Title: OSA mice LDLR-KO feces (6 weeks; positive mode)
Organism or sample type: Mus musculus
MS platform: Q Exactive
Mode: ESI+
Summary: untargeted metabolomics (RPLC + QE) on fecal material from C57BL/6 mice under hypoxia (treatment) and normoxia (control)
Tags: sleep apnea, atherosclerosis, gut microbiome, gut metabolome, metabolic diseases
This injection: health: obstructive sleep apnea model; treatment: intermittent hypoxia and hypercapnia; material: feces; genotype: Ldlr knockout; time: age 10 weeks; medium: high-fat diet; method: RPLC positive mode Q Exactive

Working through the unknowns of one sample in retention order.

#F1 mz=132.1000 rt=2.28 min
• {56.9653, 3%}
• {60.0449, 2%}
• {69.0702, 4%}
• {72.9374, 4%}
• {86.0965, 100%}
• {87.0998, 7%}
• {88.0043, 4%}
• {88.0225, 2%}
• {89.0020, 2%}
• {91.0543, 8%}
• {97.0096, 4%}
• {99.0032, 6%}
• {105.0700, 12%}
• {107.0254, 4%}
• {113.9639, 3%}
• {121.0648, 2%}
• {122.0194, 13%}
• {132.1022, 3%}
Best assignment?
Formula: undetermined. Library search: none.

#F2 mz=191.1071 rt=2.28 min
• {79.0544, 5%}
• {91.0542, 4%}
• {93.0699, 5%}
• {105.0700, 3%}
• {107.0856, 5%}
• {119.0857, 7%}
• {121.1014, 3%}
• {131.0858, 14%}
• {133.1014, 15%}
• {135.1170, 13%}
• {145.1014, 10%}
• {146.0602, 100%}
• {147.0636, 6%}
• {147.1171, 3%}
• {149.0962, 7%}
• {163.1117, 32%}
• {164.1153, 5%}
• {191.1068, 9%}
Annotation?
Composition C12H15O2+; not identified further. Some main peaks are unassigned, so the spectrum may be mixed.

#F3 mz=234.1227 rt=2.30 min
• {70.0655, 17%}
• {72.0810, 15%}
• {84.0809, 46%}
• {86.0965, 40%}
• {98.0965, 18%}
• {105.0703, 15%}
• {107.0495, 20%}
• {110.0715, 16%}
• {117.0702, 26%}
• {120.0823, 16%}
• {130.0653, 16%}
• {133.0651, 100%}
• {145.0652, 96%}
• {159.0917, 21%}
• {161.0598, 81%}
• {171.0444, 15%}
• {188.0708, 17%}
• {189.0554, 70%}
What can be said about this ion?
Precursor loses C2H5NO2 to 159.0917. Low-mass fragments fit 159.0917 C10H11N2+, 130.0653 C9H8N+, 117.0702 C9H9+, 105.0703 C8H9+, 98.0965 C6H12N+, 86.0965 C5H12N+, 84.0809 C5H10N+, 72.0810 C4H10N+, 70.0655 C4H8N+. Possible markers: 159.0917 (tryptophan immonium), 130.0653 (indole methylene), 86.0965 (leucine or isoleucine immonium). Formula: undetermined. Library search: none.

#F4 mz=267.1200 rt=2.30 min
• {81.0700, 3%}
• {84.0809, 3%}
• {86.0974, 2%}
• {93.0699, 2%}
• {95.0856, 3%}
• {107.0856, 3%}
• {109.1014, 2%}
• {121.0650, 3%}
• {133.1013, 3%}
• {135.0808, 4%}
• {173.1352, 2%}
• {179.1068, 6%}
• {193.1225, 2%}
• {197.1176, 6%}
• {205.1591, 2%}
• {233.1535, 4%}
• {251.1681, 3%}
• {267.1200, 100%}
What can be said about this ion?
Low-mass fragments fit 109.1014 C8H13+, 107.0856 C8H11+, 95.0856 C7H11+, 93.0699 C7H9+, 84.0809 C5H10N+, 81.0700 C6H9+. Possible markers: 84.0809 (lysine or pipecolate immonium). Formula: undetermined. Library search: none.

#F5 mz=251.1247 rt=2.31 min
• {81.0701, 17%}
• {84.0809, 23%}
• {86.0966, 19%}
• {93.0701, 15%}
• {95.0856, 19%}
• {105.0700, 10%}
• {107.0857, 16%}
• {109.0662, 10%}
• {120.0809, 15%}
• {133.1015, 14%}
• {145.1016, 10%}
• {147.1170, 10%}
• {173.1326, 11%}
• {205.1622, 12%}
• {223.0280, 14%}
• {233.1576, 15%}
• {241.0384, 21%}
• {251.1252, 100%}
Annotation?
Low-mass fragments fit 107.0857 C8H11+, 95.0856 C7H11+, 93.0701 C7H9+, 86.0966 C5H12N+, 84.0809 C5H10N+, 81.0701 C6H9+. Possible markers: 86.0966 (leucine or isoleucine immonium), 84.0809 (lysine or pipecolate immonium). Formula: undetermined. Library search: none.

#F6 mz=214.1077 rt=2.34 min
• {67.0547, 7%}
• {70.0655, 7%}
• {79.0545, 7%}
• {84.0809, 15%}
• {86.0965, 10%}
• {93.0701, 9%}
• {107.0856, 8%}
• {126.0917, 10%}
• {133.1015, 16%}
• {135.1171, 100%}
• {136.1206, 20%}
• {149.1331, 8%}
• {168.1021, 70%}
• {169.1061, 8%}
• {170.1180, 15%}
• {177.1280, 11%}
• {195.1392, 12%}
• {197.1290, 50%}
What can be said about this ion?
Ion C10H16NO4+, likely [M+H]+ of C10H15NO4; structure open.

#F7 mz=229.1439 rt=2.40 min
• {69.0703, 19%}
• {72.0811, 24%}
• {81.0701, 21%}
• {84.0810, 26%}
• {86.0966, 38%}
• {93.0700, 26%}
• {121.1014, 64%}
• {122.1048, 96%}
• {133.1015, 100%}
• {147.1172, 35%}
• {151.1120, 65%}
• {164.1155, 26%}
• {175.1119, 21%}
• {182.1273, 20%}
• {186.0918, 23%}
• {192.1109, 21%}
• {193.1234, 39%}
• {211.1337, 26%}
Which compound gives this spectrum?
Precursor loses H2O to 211.1337, 2 H2O to 193.1234, 3 H2O to 175.1119. Low-mass fragments fit 93.0700 C7H9+, 86.0966 C5H12N+, 84.0810 C5H10N+, 81.0701 C6H9+, 72.0811 C4H10N+, 69.0703 C5H9+. Possible markers: 86.0966 (leucine or isoleucine immonium), 84.0810 (lysine or pipecolate immonium). Formula: undetermined. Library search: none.

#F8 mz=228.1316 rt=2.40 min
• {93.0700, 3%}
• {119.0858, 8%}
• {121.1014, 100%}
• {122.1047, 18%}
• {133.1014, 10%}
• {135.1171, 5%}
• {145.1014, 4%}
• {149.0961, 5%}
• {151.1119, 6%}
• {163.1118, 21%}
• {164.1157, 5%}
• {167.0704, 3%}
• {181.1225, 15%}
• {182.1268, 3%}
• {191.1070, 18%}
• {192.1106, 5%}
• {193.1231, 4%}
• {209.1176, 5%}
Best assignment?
Ion C12H19O4+, likely [M+H]+ of C12H18O4; structure open. What was isolated is the M+1 isotope of that ion. Confidence 0.83.
